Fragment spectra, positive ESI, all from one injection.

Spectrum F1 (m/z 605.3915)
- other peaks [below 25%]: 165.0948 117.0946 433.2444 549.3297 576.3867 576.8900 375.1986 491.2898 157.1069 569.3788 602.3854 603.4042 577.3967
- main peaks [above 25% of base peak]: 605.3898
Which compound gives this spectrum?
Losses from the precursor: CO to 577.3967, C4H8 to 549.3297. It comes off at 466 s.

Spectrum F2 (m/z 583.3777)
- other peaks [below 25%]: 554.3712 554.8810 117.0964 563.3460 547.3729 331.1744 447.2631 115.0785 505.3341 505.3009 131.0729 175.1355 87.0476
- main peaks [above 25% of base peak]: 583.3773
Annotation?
Losses from the precursor: C6H6 to 505.3341. It comes off at 468 s.

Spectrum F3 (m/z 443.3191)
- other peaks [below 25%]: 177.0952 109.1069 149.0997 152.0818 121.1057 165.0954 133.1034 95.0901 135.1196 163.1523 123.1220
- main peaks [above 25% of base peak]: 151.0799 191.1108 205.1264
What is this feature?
Tentative composition C28H43O4+. A better scan would help confirm this. Some main peaks are unassigned, so the spectrum may be mixed. It comes off at 470 s.

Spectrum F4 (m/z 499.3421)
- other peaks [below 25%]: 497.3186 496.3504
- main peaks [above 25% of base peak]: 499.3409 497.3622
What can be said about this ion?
Tentative composition C29H48NaO5+. A better scan would help confirm this. It comes off at 485 s.

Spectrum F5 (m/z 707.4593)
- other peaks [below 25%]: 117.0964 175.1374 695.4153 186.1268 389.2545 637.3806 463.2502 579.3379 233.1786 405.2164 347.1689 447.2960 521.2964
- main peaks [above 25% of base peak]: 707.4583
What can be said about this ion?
Tentative composition C34H68NaO13+. A better scan would help confirm this. (p = 0.61). It comes off at 487 s.
Assigned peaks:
m/z 707.4583 C34H68NaO13+ precursor
m/z 637.3806 C29H58NaO13+
m/z 579.3379 C26H52NaO12+
m/z 521.2964 C23H46NaO11+
m/z 463.2502 C20H40NaO10+

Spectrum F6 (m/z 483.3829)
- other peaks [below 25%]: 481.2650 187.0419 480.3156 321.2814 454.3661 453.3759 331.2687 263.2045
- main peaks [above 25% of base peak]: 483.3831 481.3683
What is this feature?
Tentative composition C30H52NaO3+. A better scan would help confirm this. It comes off at 489 s.

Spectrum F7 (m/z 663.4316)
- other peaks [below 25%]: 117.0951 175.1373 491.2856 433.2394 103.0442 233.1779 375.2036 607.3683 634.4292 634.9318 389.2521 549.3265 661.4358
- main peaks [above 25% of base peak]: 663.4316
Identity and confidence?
Losses from the precursor: C4H8 to 607.3683. It comes off at 490 s.

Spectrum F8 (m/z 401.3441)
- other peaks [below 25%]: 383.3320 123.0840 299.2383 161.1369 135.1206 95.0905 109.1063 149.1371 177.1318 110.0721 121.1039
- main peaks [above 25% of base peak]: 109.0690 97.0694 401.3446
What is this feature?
Likely formula C27H44O2 ([M+H]+, ion C27H45O2+). Some main peaks are unassigned, so the spectrum may be mixed. It comes off at 491 s.

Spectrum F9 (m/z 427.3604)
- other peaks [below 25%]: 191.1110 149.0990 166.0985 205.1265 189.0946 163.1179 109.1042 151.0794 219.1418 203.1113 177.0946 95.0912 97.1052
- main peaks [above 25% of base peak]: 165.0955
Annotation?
Tentative composition C29H47O2+. A better scan would help confirm this. Some main peaks are unassigned, so the spectrum may be mixed. It comes off at 495 s.

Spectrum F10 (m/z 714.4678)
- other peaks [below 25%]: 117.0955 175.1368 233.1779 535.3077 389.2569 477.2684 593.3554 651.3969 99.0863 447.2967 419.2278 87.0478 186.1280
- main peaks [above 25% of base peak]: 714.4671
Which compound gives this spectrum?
No annotation. It comes off at 498 s.

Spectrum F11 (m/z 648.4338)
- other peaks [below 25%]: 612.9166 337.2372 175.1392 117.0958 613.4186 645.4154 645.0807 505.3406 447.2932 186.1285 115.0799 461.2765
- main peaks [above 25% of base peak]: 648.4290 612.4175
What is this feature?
Tentative composition C33H62NO11+. This spectrum alone may not be enough to confirm it. It comes off at 513 s.

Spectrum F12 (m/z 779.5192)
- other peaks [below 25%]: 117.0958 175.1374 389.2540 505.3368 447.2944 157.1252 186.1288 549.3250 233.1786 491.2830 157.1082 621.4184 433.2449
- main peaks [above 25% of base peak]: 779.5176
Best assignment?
Not annotated. It comes off at 530 s.

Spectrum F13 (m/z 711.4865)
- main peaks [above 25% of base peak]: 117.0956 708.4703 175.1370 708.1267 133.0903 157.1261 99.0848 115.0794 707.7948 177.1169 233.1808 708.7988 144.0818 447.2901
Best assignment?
No confident match or formula. It comes off at 551 s.

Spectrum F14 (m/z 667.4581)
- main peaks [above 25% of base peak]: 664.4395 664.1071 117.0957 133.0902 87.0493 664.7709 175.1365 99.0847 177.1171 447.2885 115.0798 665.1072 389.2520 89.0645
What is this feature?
Not annotated. It comes off at 554 s.

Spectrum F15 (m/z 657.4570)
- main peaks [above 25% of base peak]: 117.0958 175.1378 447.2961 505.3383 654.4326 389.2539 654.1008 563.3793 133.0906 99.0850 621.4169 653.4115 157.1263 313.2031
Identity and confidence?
Tentative composition C34H66NaO10+. This spectrum alone may not be enough to confirm it. Some main peaks are unassigned, so the spectrum may be mixed. It comes off at 572 s.

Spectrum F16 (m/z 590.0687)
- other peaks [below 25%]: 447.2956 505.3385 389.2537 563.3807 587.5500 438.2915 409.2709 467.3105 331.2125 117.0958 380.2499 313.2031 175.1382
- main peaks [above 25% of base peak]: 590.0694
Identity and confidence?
Likely inorganic or metal-containing ion. A better scan would help confirm this. (p = 0.78). It comes off at 603 s.

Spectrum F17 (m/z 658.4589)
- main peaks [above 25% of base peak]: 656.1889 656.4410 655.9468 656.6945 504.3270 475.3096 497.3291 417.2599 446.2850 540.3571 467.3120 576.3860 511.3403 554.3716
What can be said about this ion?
Not annotated. It comes off at 724 s.

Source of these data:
Species: Mus musculus
Mass spectrometer: impact
Study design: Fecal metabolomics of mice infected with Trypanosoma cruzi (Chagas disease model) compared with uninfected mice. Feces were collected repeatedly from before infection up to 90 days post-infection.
Time: day 17 post-infection
Material: feces
Extract: 50% methanol
Infection phase: post
Latitude and longitude as deposited: 32.84 N, 117.26 W
Treatment: Trypanosoma cruzi infection (CL+Luc)
Method: LC-MS C18 positive ESI, maXis Impact
Health: Chagas disease (infected)
